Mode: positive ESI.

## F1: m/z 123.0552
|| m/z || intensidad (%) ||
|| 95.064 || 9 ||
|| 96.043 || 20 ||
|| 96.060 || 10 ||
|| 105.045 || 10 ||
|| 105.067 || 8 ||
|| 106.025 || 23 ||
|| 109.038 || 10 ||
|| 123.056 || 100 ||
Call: C6H7N2O+; most likely C6H6N2O as [M+H]+. No structure assigned. Observed at 21 s.

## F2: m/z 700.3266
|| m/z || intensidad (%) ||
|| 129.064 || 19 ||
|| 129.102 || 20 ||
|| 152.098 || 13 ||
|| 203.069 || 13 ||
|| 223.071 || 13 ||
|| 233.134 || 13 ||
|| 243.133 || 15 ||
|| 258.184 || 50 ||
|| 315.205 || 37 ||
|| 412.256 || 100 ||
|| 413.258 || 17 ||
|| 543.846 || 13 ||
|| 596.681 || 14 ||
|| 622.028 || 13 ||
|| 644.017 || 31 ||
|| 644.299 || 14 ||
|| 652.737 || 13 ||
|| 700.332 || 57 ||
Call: Not annotated. Observed at 185 s.

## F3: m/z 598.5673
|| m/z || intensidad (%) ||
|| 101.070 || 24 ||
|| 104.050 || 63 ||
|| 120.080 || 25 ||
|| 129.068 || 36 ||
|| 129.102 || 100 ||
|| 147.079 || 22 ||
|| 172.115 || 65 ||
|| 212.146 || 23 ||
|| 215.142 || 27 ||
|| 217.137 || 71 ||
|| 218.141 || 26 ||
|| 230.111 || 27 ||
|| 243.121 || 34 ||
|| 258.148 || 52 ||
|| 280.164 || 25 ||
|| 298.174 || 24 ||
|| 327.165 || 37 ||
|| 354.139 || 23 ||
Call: By mass alone: 120.080 C8H10N+, 104.050 C7H6N+, 101.070 C4H9N2O+. Commonly read as 120.080 (phenylalanine immonium), though other structures fit. Observed at 240 s.

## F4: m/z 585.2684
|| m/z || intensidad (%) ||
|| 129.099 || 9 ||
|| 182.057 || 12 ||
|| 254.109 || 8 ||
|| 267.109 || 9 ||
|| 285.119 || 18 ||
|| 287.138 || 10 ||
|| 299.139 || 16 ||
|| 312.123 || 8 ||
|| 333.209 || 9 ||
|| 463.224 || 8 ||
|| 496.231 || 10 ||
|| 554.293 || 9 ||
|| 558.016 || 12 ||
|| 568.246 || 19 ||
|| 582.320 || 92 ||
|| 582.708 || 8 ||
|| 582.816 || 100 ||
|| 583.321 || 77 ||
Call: Ion formula probably C33H37N4O6+. Some main peaks are unassigned, so the spectrum may be mixed. Observed at 293 s.

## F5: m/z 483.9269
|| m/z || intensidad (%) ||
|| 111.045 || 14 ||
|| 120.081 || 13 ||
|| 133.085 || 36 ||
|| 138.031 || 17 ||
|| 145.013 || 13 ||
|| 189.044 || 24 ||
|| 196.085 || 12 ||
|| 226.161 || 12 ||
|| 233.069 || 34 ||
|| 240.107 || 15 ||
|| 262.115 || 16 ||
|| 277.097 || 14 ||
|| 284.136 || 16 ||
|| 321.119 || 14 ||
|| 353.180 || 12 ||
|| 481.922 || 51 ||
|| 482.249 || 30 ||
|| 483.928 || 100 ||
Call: By mass alone: 120.081 C8H10N+, 111.045 C6H7O2+. Commonly read as 120.081 (phenylalanine immonium), though other structures fit. Observed at 311 s.

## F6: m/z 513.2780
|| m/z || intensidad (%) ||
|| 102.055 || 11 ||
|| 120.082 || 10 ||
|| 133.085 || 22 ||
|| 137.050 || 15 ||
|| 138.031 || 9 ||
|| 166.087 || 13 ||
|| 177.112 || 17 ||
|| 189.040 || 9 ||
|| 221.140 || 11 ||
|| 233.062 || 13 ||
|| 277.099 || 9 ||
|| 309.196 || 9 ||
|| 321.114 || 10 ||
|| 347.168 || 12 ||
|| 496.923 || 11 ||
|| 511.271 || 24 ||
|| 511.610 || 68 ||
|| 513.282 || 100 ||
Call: By mass alone: 120.082 C8H10N+, 102.055 C4H8NO2+. Commonly read as 120.082 (phenylalanine immonium), though other structures fit. Observed at 316 s.

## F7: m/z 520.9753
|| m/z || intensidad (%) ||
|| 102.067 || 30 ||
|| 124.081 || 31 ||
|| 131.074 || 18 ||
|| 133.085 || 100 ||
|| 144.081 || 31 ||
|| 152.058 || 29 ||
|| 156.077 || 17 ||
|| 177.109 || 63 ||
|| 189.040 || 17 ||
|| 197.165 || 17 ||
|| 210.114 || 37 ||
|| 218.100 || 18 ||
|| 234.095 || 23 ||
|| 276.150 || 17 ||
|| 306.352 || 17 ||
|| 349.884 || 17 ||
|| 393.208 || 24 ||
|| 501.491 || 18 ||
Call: By mass alone: 144.081 C10H10N+. Observed at 322 s.

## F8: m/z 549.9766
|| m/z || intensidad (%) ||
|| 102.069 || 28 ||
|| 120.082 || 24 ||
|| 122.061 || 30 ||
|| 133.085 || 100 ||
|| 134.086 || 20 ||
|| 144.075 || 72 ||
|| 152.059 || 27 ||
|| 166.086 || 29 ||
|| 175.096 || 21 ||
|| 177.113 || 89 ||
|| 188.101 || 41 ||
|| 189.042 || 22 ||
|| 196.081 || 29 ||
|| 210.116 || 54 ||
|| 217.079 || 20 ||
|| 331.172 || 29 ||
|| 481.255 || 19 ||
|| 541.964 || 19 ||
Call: By mass alone: 144.075 C5H10N3O2+, 122.061 C7H8NO+. Observed at 323 s.

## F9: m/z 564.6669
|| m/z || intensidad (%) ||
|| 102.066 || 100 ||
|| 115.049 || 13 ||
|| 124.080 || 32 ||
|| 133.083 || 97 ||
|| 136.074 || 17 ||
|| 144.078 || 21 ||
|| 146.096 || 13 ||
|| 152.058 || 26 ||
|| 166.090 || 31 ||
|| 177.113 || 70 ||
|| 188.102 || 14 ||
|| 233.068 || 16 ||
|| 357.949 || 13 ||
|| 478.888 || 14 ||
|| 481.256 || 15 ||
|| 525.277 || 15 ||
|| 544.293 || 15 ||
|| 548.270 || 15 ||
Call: By mass alone: 146.096 C10H12N+, 115.049 C4H7N2O2+. Observed at 328 s.

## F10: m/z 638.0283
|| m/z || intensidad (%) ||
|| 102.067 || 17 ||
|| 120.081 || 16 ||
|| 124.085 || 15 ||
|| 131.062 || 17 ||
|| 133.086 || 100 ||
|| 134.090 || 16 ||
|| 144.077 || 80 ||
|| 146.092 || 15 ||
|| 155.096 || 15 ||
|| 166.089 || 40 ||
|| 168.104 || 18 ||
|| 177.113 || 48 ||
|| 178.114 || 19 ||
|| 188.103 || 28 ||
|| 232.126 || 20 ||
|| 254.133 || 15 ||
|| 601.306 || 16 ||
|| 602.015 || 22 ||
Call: By mass alone: 120.081 C8H10N+. Commonly read as 120.081 (phenylalanine immonium), though other structures fit. Observed at 334 s.

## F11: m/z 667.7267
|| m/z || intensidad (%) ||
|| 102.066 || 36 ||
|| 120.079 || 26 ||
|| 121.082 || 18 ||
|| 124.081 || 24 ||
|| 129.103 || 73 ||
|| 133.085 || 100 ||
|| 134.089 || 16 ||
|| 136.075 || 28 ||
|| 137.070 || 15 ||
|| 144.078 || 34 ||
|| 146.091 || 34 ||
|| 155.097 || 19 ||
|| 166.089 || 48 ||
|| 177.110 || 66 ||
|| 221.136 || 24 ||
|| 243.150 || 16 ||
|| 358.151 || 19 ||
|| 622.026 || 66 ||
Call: By mass alone: 146.091 C5H12N3O2+, 129.103 C6H13N2O+. Observed at 338 s.

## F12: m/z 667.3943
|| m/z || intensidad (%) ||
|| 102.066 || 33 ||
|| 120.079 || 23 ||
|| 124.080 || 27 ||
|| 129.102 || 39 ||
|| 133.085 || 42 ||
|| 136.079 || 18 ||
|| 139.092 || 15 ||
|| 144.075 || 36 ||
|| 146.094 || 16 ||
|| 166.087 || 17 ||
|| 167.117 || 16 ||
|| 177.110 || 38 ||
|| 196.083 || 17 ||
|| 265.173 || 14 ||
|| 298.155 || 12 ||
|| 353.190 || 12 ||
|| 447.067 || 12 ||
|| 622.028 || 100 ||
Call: By mass alone: 144.075 C5H10N3O2+. Observed at 340 s.

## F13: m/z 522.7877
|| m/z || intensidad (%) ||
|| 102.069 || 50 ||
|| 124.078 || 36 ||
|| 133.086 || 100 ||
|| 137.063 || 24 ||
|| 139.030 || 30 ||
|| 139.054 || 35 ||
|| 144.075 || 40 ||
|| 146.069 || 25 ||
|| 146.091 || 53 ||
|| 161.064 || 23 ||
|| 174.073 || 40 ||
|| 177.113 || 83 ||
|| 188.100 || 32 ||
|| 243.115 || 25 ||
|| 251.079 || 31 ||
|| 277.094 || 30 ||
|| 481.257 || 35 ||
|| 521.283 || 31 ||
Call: By mass alone: 146.091 C5H12N3O2+, 144.075 C5H10N3O2+. Observed at 341 s.

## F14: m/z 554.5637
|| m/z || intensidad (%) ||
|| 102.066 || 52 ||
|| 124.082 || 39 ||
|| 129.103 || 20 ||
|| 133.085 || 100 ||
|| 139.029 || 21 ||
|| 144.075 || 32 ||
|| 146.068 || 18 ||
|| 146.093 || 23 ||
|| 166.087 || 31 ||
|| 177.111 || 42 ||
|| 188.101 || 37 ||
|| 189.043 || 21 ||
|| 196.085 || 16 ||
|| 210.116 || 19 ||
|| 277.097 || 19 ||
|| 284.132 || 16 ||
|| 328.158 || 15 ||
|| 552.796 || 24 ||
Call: By mass alone: 144.075 C5H10N3O2+, 129.103 C6H13N2O+. Observed at 345 s.

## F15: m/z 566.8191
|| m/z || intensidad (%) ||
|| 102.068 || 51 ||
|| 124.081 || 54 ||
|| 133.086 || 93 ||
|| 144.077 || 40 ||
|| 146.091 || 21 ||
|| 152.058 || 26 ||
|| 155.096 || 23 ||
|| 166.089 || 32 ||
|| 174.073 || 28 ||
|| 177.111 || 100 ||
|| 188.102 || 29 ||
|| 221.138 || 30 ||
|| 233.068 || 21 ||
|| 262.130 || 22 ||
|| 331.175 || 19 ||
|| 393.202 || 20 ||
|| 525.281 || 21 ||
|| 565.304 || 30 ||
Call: By mass alone: 146.091 C5H12N3O2+. Observed at 347 s.

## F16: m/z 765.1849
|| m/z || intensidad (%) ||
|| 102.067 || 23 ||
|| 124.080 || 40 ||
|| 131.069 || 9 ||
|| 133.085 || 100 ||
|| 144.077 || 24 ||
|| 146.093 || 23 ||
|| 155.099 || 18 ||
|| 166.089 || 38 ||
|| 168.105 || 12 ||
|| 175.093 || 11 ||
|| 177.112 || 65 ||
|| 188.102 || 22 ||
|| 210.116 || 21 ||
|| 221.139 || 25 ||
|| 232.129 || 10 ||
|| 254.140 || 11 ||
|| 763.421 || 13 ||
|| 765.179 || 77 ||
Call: Not annotated. Observed at 366 s.

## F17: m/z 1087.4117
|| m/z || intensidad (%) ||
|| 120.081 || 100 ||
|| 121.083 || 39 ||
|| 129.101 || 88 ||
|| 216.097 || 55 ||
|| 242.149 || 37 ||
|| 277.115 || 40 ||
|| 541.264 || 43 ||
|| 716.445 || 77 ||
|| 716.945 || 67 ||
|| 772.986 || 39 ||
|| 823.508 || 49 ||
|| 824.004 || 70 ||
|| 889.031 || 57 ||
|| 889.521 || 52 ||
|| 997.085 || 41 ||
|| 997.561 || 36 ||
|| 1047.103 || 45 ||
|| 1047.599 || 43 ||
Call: By mass alone: 120.081 C8H10N+. Commonly read as 120.081 (phenylalanine immonium), though other structures fit. Observed at 401 s.

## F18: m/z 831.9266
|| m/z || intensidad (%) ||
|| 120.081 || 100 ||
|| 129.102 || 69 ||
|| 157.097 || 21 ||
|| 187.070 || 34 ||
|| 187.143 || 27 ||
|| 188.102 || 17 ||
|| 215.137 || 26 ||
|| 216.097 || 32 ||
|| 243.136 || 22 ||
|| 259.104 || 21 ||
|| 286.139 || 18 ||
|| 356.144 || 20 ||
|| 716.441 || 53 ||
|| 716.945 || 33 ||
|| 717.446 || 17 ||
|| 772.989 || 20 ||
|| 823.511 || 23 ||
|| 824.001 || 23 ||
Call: By mass alone: 120.081 C8H10N+. Commonly read as 120.081 (phenylalanine immonium), though other structures fit. Observed at 404 s.

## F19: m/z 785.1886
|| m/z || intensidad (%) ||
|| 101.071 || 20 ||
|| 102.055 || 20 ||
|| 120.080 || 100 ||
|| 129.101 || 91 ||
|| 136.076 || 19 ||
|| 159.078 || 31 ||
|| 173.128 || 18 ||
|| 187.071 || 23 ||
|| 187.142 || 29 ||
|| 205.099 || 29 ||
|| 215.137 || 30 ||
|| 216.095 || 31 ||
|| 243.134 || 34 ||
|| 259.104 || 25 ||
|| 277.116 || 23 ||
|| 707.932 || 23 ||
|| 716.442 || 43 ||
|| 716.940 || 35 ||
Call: By mass alone: 102.055 C4H8NO2+, 101.071 C4H9N2O+. Observed at 406 s.

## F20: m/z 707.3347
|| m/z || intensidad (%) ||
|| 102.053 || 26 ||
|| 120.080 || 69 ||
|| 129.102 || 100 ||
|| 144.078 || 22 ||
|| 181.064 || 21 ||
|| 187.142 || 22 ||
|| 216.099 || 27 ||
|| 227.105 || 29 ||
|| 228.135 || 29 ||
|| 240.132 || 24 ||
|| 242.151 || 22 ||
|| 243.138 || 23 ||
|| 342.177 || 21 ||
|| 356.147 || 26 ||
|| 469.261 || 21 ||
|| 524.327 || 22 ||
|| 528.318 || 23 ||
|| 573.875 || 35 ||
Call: By mass alone: 120.080 C8H10N+, 102.053 C4H8NO2+. Commonly read as 120.080 (phenylalanine immonium), though other structures fit. Observed at 407 s.

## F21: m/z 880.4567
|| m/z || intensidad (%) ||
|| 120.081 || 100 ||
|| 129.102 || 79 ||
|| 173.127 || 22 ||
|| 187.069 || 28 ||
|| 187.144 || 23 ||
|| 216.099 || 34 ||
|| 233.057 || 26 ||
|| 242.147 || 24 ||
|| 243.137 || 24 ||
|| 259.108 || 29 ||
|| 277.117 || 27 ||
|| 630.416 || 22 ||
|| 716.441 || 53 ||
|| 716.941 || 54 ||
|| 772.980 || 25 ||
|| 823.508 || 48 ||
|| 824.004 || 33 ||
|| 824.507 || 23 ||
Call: By mass alone: 120.081 C8H10N+. Commonly read as 120.081 (phenylalanine immonium), though other structures fit. Observed at 408 s.

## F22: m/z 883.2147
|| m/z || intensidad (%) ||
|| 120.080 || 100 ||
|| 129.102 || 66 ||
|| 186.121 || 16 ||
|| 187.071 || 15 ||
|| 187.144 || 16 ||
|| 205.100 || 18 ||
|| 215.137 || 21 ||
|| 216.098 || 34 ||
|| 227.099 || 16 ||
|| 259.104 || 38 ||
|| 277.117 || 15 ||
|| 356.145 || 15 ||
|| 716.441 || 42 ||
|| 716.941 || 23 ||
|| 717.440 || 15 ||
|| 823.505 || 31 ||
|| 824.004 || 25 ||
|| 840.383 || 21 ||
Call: By mass alone: 120.080 C8H10N+. Commonly read as 120.080 (phenylalanine immonium), though other structures fit. Observed at 409 s.

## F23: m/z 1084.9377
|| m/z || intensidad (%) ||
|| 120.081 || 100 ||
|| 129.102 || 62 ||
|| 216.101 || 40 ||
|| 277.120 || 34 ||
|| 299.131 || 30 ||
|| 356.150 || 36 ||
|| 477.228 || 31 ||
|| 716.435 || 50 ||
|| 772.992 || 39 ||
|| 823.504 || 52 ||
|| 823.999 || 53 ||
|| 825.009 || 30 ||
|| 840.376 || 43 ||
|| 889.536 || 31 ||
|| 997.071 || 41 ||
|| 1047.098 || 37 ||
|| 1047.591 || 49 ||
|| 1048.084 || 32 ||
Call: By mass alone: 120.081 C8H10N+. Commonly read as 120.081 (phenylalanine immonium), though other structures fit. Observed at 415 s.

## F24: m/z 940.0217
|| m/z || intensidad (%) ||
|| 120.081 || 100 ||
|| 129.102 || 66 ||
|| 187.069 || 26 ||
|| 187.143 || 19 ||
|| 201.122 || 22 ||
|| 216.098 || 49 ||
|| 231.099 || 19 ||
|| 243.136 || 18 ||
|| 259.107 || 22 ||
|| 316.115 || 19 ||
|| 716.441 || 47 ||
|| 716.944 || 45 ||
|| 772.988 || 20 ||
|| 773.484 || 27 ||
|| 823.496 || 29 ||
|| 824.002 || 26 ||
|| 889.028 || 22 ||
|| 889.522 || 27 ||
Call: By mass alone: 120.081 C8H10N+. Commonly read as 120.081 (phenylalanine immonium), though other structures fit. Observed at 417 s.

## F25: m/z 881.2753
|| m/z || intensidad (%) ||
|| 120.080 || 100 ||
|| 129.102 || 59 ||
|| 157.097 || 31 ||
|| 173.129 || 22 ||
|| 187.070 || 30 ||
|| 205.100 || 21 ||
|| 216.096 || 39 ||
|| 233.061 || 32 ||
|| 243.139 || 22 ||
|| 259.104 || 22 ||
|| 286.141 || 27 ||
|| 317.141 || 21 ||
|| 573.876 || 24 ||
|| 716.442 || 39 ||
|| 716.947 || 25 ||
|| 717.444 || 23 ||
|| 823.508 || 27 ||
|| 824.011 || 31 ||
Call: By mass alone: 120.080 C8H10N+. Commonly read as 120.080 (phenylalanine immonium), though other structures fit. Observed at 417 s.

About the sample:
Source: Homo sapiens
Instrument: maXis
Method: aqueous extract, maXis
Material: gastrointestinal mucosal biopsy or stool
Study: Human dataset
